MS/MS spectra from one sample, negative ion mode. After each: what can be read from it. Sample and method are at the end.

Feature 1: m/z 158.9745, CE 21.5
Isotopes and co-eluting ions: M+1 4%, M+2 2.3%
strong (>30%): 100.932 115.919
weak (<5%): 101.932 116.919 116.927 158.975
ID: Reads as inorganic or metal-containing ion. Retention time: 1.5 min.

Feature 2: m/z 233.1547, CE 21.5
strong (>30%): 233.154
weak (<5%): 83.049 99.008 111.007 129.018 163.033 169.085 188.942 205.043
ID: Ion formula probably C15H21O2-. This ion alone may not settle the call. The spectrum may be mixed. Retention time: 1.4 min.

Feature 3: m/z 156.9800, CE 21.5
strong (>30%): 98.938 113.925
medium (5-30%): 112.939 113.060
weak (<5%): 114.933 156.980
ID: Reads as inorganic or metal-containing ion. Retention time: 1.5 min.

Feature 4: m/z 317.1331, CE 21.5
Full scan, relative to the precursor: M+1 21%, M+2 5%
strong (>30%): 219.059 [C11H11N2OS-] 275.123 [C15H19N2OS-]
medium (5-30%): 163.032 317.133 [C17H21N2O2S- (precursor)]
weak (<5%): 162.024
ID: Likely formula C17H22N2O2S ([M-H]-, ion C17H21N2O2S-). Retention time: 1.5 min.

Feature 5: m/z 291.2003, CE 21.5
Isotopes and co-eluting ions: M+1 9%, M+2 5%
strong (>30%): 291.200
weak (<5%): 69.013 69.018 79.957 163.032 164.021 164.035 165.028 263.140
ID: Composition C15H31O3S-; not identified further. This scan alone may not settle the call. Retention time: 1.5 min.

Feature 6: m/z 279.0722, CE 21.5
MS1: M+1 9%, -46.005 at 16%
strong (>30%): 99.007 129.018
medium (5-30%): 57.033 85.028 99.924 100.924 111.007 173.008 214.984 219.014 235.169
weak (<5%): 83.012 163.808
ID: Composition C10H15O9-; not identified further. Retention time: 1.4 min.

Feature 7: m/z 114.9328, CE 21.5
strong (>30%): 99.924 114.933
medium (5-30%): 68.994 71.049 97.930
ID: Reads as inorganic or metal-containing ion. This scan alone may not settle the call. Retention time: 1.4 min.

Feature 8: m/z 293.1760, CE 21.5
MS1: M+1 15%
strong (>30%): 221.154 [C14H21O2-] 236.105 [C13H16O4-•] 275.202 293.174 [C17H25O4- (precursor)]
medium (5-30%): 71.012 112.984 171.102 [C9H15O3-] 220.146 235.170 [C15H23O2-]
weak (<5%): 121.101 183.138 193.159 195.139 223.134 249.186
ID: Likely formula C17H26O4 ([M-H]-, ion C17H25O4-). Retention time: 1.5 min.

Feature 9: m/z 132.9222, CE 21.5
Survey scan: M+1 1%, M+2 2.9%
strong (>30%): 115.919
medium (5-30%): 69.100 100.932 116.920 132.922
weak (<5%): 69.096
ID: Reads as inorganic or metal-containing ion. This scan alone may not settle the call. Retention time: 1.5 min.

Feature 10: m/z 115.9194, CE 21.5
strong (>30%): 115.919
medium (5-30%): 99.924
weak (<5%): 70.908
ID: Reads as inorganic or metal-containing ion. This scan alone may not settle the call. Retention time: 1.5 min.

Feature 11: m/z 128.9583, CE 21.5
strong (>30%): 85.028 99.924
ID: Reads as inorganic or metal-containing ion. This scan alone may not settle the call. The spectrum may be mixed. Retention time: 1.4 min.

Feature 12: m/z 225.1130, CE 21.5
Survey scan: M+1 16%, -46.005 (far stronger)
strong (>30%): 179.107 [C11H15O2-]
medium (5-30%): 89.023 179.027 181.159 225.113 [C12H17O4- (precursor)]
weak (<5%): 59.013 71.061 71.065 163.886 164.895 179.055 180.112 192.890
ID: Ion formula probably C12H17O4-. This scan alone may not settle the call. Retention time: 1.5 min.

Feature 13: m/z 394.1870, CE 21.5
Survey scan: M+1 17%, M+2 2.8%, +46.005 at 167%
strong (>30%): 334.166 [C18H24NO5-]
medium (5-30%): 112.003 394.187 [C20H28NO7- (precursor)]
weak (<5%): 294.171 [C16H24NO4-]
ID: Ion formula probably C20H28NO7-. Retention time: 1.4 min.

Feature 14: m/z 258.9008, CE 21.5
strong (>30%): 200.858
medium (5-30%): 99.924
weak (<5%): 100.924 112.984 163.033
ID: Reads as inorganic or metal-containing ion. This scan alone may not settle the call. Retention time: 1.4 min.

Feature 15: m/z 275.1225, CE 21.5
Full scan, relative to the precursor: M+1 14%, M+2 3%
strong (>30%): 275.123 [C15H19N2OS- (precursor)]
medium (5-30%): 162.025 163.033 [C8H7N2S-] 247.127 [C14H19N2S-]
weak (<5%): 147.055 177.048 [C9H9N2S-] 213.139 241.134 [C15H17N2O-]
ID: Likely formula C15H20N2OS ([M-H]-, ion C15H19N2OS-). Retention time: 1.4 min.
Chance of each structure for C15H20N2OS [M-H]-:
  0.10 Cc1cc(C)c(C#N)c(SCC2(O)CCCCC2)n1
  0.04 3-(2-hydroxycycloheptyl)-7-methyl-1H-benzimidazole-2-thione, Cc1cccc2c1[nH]c(=S)n2C1CCCCCC1O
  0.03 3-(2-hydroxycycloheptyl)-5-methyl-1H-benzimidazole-2-thione, Cc1ccc2[nH]c(=S)n(C3CCCCCC3O)c2c1
  0.03 3-(2-hydroxycycloheptyl)-6-methyl-1H-benzimidazole-2-thione, Cc1ccc2c(c1)[nH]c(=S)n2C1CCCCCC1O
  0.80 none of these

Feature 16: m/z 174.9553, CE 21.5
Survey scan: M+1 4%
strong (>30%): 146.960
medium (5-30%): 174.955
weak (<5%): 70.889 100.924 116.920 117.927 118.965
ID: Reads as inorganic or metal-containing ion. Retention time: 1.5 min.

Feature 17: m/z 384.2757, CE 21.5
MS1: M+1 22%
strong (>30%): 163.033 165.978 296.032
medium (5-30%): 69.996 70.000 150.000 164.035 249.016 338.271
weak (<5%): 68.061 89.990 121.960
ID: Ion formula probably C21H38NO5-. This scan alone may not settle the call. Some main peaks are unassigned, so the spectrum may be mixed. Retention time: 1.4 min.

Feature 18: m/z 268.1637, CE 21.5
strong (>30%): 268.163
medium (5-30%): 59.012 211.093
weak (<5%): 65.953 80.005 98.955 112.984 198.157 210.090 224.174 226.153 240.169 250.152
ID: Ion formula probably C15H23O4-. The selected precursor is its M+1 isotope peak. Retention time: 1.5 min.

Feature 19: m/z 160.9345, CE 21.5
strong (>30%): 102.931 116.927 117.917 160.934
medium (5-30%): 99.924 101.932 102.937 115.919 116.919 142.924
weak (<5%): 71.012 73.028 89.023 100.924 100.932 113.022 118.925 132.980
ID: Reads as inorganic or metal-containing ion. The spectrum may be mixed. Retention time: 1.5 min.

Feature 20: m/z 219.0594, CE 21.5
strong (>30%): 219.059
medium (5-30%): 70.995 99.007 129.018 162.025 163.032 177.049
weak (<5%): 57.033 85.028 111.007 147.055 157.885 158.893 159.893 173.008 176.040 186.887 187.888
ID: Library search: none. No formula scored well. Precursor loses C2H2O to 177.049. The spectrum may be mixed. Retention time: 1.5 min.

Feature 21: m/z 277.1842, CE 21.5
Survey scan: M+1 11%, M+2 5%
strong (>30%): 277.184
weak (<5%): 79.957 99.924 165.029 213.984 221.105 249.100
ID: Ion formula probably C14H29O3S-. This scan alone may not settle the call. Retention time: 1.4 min.

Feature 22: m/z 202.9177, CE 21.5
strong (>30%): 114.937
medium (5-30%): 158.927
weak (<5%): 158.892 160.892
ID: Reads as inorganic or metal-containing ion. Retention time: 1.4 min.

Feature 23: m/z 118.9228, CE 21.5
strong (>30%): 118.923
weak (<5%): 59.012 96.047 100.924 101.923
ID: Reads as inorganic or metal-containing ion. The spectrum may be mixed. Retention time: 1.4 min.

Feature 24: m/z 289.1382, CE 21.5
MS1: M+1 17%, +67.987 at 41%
strong (>30%): 163.033 [C8H7N2S-] 289.138 [C16H21N2OS- (precursor)]
medium (5-30%): 162.024 219.060 [C11H11N2OS-] 247.091 [C13H15N2OS-] 261.143 [C15H21N2S-]
weak (<5%): 147.055 [C8H7N2O-] 233.076 255.151
ID: Likely formula C16H22N2OS ([M-H]-, ion C16H21N2OS-). Retention time: 1.4 min.

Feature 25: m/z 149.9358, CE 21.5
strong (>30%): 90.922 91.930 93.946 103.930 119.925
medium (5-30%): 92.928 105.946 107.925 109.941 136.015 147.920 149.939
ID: Reads as inorganic or metal-containing ion. The spectrum may be mixed. Retention time: 1.5 min.

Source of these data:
Sample origin: Solanum lycopersicum
Acquired on: Thermo Q Exactive Plus Orbitrap
Material: roots
Method: C30 reversed phase, negative mode
Treatment: control (no waterlogging)
Extract: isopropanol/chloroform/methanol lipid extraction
Strain: Moneymaker
This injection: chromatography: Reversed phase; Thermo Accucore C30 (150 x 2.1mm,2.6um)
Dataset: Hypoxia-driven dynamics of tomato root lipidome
